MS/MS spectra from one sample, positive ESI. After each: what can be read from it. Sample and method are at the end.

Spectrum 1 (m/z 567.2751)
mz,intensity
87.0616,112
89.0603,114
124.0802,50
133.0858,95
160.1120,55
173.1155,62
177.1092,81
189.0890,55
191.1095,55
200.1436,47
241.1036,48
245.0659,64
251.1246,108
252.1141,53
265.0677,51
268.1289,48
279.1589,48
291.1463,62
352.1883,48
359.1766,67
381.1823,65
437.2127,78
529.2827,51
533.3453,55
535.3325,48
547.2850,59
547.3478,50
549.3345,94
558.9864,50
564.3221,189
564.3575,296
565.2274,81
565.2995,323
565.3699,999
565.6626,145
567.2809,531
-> Low-mass fragments fit 160.1120 C11H14N+, 133.0858 C6H13O3+. No confident formula. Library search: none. RT 4.5 min.

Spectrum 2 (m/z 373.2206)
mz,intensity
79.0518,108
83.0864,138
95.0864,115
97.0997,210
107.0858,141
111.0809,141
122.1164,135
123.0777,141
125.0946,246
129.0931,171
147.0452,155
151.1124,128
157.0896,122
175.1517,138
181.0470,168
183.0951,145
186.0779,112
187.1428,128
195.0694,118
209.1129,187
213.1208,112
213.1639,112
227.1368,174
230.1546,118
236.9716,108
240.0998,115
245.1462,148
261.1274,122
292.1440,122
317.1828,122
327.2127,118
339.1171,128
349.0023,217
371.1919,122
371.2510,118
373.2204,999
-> Tentative composition C19H33O7+. This scan alone may not settle the call. Some main peaks are unassigned, so the spectrum may be mixed. RT 3.7 min.

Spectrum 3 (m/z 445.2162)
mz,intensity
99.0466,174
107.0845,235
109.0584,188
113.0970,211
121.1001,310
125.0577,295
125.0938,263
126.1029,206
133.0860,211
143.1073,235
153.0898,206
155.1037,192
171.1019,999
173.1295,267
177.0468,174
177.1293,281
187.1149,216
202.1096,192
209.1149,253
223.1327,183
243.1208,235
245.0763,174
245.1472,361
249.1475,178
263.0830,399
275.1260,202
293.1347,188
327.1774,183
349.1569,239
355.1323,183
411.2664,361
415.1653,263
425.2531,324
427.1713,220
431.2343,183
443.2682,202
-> Low-mass fragments fit 171.1019 C9H15O3+, 133.0860 C6H13O3+, 107.0845 C8H11+. No confident formula. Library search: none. RT 3.9 min.
